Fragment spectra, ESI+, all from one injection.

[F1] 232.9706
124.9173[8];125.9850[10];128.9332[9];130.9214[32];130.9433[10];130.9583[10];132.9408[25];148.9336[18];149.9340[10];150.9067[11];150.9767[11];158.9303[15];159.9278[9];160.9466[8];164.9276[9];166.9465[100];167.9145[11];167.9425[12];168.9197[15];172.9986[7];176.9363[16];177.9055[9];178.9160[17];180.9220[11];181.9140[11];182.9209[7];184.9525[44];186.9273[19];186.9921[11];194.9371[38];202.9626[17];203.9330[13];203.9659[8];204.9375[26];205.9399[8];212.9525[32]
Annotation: Reads as inorganic or metal-containing ion. tR 100 s.

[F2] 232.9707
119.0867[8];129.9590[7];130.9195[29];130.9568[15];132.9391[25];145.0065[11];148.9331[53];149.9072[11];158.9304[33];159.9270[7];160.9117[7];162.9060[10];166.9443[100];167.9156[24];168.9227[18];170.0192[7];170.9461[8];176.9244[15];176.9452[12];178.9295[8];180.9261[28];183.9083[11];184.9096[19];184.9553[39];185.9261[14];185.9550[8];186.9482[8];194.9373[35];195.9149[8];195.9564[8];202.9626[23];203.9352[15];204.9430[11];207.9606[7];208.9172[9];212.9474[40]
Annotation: Reads as inorganic or metal-containing ion. A better scan would help confirm this. tR 132 s.

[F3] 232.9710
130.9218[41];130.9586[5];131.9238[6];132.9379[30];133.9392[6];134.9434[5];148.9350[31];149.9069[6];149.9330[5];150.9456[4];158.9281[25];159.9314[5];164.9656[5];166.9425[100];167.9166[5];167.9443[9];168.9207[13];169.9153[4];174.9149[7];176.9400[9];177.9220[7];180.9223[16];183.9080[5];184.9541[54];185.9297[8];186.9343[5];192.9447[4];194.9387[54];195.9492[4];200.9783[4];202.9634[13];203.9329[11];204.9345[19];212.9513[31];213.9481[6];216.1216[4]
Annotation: Reads as inorganic or metal-containing ion. tR 469 s.

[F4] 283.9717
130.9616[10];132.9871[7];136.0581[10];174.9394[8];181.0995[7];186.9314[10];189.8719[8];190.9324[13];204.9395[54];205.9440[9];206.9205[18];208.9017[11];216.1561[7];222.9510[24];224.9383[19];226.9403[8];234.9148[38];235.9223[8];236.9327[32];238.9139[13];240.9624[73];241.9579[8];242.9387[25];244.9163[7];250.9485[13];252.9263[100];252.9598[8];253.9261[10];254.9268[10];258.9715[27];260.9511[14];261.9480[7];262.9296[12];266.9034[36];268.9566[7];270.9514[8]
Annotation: Tentative composition C7H8N3NaO2PS2+. A better scan would help confirm this. tR 470 s.

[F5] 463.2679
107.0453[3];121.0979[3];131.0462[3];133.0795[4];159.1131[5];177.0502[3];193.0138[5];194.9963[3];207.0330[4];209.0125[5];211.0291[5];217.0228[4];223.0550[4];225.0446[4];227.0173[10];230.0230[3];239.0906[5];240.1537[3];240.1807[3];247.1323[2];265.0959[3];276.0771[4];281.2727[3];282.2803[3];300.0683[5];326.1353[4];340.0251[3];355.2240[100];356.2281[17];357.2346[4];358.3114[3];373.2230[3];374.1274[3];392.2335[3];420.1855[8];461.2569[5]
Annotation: Tentative composition C26H39O7+. tR 738 s.
Possible structures for C26H38O7 [M+H]+ (probability): CCCCCC(O)CCC1C(OC(=O)COC)CC2Cc3c(cccc3OCC(=O)O)CC21, p=0.10 | CCCCCC(O)CCC1C(OC(=O)C(C)O)CC2Cc3c(cccc3OCC(=O)O)CC21, p=0.08 | CCCCCC(CCC1C(O)CC2Cc3c(cccc3OCC(=O)O)CC21)OC(=O)C(C)O, p=0.08 | CCCCCC(CCC1C(O)CC2Cc3c(cccc3OCC(=O)O)CC21)OC(=O)COC, p=0.06 | CCCCCC(CCC1C(O)CC2Cc3c(cccc3OCC(=O)O)CC21)OC(=O)CCO, p=0.05 | other, p=0.63
Fragment ions: m/z 193.0138 C9H5O5+ | m/z 227.0173 C9H7O7+ | m/z 239.0906 C12H15O5+ | m/z 355.2240 C23H31O3+

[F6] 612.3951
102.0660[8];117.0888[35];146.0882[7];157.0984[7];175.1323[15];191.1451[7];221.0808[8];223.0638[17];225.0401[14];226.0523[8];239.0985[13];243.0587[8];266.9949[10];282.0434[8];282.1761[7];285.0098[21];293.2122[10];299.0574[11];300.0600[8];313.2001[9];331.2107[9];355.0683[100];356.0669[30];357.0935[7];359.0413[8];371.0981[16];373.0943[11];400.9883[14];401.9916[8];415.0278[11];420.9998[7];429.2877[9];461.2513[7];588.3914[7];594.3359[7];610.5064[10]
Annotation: Reads as siloxane background ion. A better scan would help confirm this. tR 744 s.

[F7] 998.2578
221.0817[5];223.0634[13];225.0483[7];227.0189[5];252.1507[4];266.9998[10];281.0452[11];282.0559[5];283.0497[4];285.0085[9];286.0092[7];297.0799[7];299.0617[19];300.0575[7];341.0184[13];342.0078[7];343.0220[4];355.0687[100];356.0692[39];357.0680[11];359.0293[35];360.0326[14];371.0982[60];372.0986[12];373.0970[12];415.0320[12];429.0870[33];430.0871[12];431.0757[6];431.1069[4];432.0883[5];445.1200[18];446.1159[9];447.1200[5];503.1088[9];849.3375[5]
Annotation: Reads as siloxane background ion. tR 814 s.

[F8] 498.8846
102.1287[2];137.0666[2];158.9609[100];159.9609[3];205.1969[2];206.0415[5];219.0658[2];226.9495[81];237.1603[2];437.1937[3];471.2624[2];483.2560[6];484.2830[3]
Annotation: Reads as inorganic or metal-containing ion. tR 851 s.

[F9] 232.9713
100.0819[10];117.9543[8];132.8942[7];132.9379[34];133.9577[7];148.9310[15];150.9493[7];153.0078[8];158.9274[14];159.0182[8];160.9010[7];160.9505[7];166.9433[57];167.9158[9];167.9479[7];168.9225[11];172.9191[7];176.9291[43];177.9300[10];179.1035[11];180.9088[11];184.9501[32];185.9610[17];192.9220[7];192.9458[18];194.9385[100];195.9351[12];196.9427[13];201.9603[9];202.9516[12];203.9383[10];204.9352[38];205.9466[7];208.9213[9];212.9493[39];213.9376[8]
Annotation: Reads as inorganic or metal-containing ion. A better scan would help confirm this. tR 986 s.

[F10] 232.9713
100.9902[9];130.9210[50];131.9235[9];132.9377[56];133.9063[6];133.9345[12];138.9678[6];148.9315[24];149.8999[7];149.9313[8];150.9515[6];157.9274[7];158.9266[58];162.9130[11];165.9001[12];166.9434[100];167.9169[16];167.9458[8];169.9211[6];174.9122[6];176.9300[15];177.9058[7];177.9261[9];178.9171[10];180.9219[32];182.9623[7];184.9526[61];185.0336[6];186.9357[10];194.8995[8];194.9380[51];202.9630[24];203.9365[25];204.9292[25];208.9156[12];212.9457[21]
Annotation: Reads as inorganic or metal-containing ion. tR 1062 s.

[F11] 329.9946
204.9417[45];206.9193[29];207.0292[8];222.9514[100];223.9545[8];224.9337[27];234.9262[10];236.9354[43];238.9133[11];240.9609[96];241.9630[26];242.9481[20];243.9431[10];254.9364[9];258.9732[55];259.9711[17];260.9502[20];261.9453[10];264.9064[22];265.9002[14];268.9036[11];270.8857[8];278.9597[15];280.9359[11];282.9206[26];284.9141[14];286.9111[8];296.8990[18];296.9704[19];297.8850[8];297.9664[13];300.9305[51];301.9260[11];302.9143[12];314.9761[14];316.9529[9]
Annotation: Reads as inorganic or metal-containing ion. tR 1078 s.

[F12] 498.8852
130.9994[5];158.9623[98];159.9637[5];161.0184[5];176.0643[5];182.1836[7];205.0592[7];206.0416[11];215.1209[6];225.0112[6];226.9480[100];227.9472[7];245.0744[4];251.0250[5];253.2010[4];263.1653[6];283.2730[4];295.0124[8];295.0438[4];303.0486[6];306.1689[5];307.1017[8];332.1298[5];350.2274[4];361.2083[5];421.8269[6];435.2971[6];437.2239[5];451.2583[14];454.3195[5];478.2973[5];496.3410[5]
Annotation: Reads as inorganic or metal-containing ion. A better scan would help confirm this. tR 1211 s.

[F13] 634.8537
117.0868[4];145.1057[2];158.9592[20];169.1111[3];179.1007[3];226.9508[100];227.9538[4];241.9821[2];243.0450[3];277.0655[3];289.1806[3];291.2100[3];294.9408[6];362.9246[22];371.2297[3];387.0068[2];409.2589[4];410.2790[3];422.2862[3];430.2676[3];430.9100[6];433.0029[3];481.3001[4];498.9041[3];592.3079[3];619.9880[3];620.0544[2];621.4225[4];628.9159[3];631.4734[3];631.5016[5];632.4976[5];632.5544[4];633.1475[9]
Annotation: Reads as inorganic or metal-containing ion. tR 1212 s.

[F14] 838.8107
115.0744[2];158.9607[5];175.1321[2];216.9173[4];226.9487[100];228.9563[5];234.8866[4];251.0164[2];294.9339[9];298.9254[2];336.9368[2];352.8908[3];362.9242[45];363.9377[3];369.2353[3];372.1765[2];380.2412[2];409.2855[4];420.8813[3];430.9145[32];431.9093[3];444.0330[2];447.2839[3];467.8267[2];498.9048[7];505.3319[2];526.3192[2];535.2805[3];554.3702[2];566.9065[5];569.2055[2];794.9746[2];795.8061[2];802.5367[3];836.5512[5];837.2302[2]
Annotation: Probably not a sample metabolite as such: salt cluster ion, C9H11N2O25Na11K+. tR 1214 s.

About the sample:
Organism or sample type: Pseudoalteromonas sp. with Aspergillus fumigatus
Instrument: maXis
Medium: M1 agar
Strain: CO348
Extract: ethyl acetate
Treatment: co-culture with Aspergillus fumigatus
Title: Pseudoalteromonas sp. genome mining.
